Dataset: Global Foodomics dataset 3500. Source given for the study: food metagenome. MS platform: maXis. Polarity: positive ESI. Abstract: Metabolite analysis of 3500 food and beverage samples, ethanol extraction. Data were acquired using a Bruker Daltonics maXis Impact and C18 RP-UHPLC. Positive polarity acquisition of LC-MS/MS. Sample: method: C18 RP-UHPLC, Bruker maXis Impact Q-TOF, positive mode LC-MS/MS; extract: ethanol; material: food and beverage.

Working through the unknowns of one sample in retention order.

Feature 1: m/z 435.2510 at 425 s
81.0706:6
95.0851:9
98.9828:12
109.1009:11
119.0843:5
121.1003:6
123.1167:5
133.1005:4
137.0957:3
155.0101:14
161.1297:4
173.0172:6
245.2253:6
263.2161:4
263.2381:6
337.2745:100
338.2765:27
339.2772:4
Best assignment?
A weak lead: LPA 18:2, C21H39O7P, [M+H]+. Estimated probability 0.58.
Peak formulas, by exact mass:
- 81.0706 C6H9+
- 95.0851 C7H11+
- 109.1009 C8H13+
- 121.1003 C9H13+
- 123.1167 C9H15+
- 155.0101 C3H8O5P+
- 245.2253 C18H29+
- 337.2745 C21H37O3+

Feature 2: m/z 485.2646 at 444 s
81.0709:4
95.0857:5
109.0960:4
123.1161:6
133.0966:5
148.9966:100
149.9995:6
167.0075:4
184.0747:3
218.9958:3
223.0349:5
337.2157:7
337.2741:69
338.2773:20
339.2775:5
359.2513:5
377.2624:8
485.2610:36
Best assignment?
[M+Na]+ of C23H43O7P; a weak lead is CCCCCC=CCC=CCCCCCCCC(=O)OCC(O)COP(=O)(O)OCC or something close to it. Likely class: Glycerophospholipids. Estimated probability 0.52.
Structure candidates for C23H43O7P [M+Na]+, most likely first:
- CCCCCC=CCC=CCCCCCCCC(=O)OCC(O)COP(=O)(O)OCC 0.35
- CCCCCC=CCC=CCCCCCCCC(=O)OCC(O)COP(=O)(OC)OC (in silico) 0.07
- other 0.58
Peak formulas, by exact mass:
- 95.0857 C7H11+
- 123.1161 C9H15+
- 148.9966 C2H7NaO4P+
- 337.2741 C21H37O3+
- 485.2610 C23H43NaO7P+ (precursor)

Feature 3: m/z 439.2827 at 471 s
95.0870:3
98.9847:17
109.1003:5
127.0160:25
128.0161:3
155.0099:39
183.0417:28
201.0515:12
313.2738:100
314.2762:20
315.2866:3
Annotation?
[M+H]+ of C21H43O7P; a weak lead is CCCCCCCCCCCCCCCC(=O)OCC(O)COP(=O)(O)OCC or something close to it. Likely class: Glycerophospholipids. Estimated probability 0.69.
Structure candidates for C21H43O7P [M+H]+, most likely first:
- CCCCCCCCCCCCCCCC(=O)OCC(O)COP(=O)(O)OCC 0.69
- CCCCCCCCCCCCCCCC(=O)OCC(O)COP(=O)(OC)OC 0.07
- other 0.24
Peak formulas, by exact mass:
- 98.9847 H4O4P+
- 109.1003 C8H13+
- 127.0160 C2H8O4P+
- 155.0099 C3H8O5P+
- 183.0417 C5H12O5P+
- 201.0515 C5H14O6P+
- 313.2738 C19H37O3+

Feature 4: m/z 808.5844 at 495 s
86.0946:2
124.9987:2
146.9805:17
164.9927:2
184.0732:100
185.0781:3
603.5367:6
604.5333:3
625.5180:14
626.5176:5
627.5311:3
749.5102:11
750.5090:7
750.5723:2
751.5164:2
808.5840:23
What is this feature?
A weak lead: PC 38:5, C46H82NO8P, [M+H]+. A better scan would help confirm this. Estimated probability 0.68.
Peak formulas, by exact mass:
- 184.0732 C5H15NO4P+
- 749.5102 C43H74O8P+
- 808.5840 C46H83NO8P+ (precursor)

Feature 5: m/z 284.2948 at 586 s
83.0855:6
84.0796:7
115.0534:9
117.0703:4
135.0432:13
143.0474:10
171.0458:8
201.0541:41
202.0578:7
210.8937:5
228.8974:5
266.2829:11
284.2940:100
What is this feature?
C18H38NO+; most likely C18H37NO as [M+H]+. No structure assigned.

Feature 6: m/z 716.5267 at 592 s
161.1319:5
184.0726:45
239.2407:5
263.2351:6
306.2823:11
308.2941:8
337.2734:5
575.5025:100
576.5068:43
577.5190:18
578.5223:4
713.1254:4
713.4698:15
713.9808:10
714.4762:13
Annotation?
Ion formula C39H75NO8P+; adduct and structure open. Likely class: Glycerophospholipids. A better scan would help confirm this. Estimated probability 0.95.
Peak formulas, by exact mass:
- 161.1319 C12H17+
- 184.0726 C5H15NO4P+
- 308.2941 C20H38NO+
- 337.2734 C21H37O3+
- 575.5025 C37H67O4+
- 577.5190 C37H69O4+

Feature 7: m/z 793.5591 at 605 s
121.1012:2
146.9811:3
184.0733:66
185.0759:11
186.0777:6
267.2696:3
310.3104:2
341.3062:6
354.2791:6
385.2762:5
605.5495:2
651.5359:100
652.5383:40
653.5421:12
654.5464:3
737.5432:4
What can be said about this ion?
Ion formula C45H79NO8P+; adduct and structure open. Likely class: Glycerophospholipids. What was isolated is the M+1 isotope of that ion. Estimated probability 0.95.

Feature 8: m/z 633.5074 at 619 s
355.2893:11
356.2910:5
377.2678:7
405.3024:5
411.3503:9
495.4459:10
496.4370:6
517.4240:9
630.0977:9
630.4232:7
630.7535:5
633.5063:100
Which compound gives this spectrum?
Tentative composition C37H70NaO6+.

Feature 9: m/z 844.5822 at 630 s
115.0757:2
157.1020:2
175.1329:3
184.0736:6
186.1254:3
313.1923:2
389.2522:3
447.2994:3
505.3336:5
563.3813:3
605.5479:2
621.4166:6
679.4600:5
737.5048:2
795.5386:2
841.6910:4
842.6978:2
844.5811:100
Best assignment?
Tentative composition C47H84NNaO8P+. This ion alone may not settle the call.

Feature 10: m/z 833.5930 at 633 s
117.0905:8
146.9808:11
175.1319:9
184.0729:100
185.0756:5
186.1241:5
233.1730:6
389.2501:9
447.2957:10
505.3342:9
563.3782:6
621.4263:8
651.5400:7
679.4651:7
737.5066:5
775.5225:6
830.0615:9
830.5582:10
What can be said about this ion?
A weak lead: PC 40:7, C48H82NO8P, [M+H]+. What was isolated is the M+1 isotope of that ion. Estimated probability 0.51.

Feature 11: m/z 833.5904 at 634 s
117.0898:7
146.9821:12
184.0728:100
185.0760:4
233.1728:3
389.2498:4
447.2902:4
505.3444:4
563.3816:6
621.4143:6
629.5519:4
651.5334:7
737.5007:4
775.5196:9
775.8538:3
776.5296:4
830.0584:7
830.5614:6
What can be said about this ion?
A weak lead: PC 40:7, C48H82NO8P, [M+H]+. What was isolated is the M+1 isotope of that ion. Estimated probability 0.55.

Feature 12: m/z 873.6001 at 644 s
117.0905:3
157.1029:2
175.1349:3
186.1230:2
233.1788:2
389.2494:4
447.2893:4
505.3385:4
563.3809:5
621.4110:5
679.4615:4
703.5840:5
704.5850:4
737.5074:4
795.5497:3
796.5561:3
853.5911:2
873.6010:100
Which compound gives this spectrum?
Losses from the precursor: HF to 853.5911, C6H6 to 795.5497.

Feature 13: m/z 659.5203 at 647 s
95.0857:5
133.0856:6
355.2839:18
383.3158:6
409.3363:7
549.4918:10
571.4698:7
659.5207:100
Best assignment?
C39H72NaO6+; most likely C39H72O6 as [M+Na]+. No structure assigned. A better scan would help confirm this. Estimated probability 0.77.
Peak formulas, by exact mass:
- 95.0857 C7H11+
- 355.2839 C21H39O4+
- 383.3158 C23H43O4+
- 659.5207 C39H72NaO6+ (precursor)

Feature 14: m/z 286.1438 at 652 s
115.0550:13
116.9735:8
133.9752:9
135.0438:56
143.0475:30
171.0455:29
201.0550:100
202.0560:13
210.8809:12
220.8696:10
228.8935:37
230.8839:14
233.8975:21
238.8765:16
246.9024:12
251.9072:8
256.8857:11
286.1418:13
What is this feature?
Ion formula C17H20NO3+; adduct and structure open. A better scan would help confirm this.

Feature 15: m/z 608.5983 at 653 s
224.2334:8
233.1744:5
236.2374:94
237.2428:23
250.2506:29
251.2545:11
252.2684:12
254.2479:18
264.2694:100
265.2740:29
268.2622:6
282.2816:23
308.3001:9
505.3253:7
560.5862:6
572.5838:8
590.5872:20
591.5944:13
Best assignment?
Ion formula C39H78NO3+; adduct and structure open. A better scan would help confirm this.

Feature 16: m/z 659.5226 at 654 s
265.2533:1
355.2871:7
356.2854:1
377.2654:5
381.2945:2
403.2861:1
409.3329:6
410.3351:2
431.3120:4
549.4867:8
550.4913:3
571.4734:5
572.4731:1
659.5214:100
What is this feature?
Tentative composition C39H72NaO6+.
Peak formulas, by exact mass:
- 265.2533 C18H33O+
- 377.2654 C21H38NaO4+
- 431.3120 C25H44NaO4+
- 571.4734 C37H63O4+
- 659.5214 C39H72NaO6+ (precursor)

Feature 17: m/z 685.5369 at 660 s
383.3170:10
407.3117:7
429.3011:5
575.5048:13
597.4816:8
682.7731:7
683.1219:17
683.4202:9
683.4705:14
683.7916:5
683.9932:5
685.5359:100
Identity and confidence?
Ion formula C41H74NaO6+; adduct and structure open. A better scan would help confirm this.

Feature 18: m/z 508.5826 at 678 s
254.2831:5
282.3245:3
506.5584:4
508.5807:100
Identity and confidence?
Tentative composition C35H74N+.

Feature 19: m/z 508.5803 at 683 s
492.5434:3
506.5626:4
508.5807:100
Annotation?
Tentative composition C35H74N+. A better scan would help confirm this.

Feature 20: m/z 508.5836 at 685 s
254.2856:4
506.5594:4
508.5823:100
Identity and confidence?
Tentative composition C35H74N+. A better scan would help confirm this.

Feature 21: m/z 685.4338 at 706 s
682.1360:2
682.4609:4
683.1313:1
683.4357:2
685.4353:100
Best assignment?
Tentative composition C42H63NaO4P+. This ion alone may not settle the call.

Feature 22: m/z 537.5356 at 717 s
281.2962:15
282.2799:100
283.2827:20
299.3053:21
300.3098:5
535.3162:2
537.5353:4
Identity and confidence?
[M+H]+ of C34H68N2O2; a weak lead is N-[2-(hexadecanoylamino)ethyl]hexadecanamide, CCCCCCCCCCCCCCCC(=O)NCCNC(=O)CCCCCCCCCCCCCCC or something close to it. Likely class: Fatty Acyls. A better scan would help confirm this. Estimated probability 0.67.
Structure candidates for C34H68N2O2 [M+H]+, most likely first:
- N-[2-(hexadecanoylamino)ethyl]hexadecanamide, CCCCCCCCCCCCCCCC(=O)NCCNC(=O)CCCCCCCCCCCCCCC 0.67
- other 0.33
Peak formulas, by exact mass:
- 282.2799 C18H36NO+
- 299.3053 C18H39N2O+
- 537.5353 C34H69N2O2+ (precursor)

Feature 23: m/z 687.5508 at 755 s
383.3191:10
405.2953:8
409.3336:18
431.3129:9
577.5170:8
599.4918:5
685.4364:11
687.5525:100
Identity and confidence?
Tentative composition C41H76NaO6+. A better scan would help confirm this.

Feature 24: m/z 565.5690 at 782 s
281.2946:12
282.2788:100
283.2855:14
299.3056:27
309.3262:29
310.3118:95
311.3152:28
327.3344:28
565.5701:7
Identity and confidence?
[M+H]+ of C36H72N2O2; a weak lead is N-[2-(hexadecanoylamino)ethyl]octadecanamide, CCCCCCCCCCCCCCCCCC(=O)NCCNC(=O)CCCCCCCCCCCCCCC or something close to it. Likely class: Fatty Acyls. Estimated probability 0.56.
Structure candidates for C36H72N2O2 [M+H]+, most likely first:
- N-[2-(hexadecanoylamino)ethyl]octadecanamide, CCCCCCCCCCCCCCCCCC(=O)NCCNC(=O)CCCCCCCCCCCCCCC 0.56
- other 0.44
Peak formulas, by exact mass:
- 281.2946 C18H37N2+
- 282.2788 C18H36NO+
- 299.3056 C18H39N2O+
- 309.3262 C20H41N2+
- 565.5701 C36H73N2O2+ (precursor)

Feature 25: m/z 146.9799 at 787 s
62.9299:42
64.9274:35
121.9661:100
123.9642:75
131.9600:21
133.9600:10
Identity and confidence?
Reads as inorganic or metal-containing ion. Estimated probability 0.80.

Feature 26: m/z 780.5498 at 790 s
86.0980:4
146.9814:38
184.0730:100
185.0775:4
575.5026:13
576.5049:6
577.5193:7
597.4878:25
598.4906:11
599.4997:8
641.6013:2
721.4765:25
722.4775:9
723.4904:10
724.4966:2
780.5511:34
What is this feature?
Tentative composition C42H80NNaO8P+. Likely class: Glycerophospholipids. Estimated probability 0.62.
Peak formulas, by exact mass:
- 146.9814 C2H5NaO4P+
- 575.5026 C37H67O4+
- 577.5193 C37H69O4+
- 597.4878 C39H65O4+
- 721.4765 C39H71NaO8P+
- 723.4904 C39H73NaO8P+
- 780.5511 C42H80NNaO8P+ (precursor)
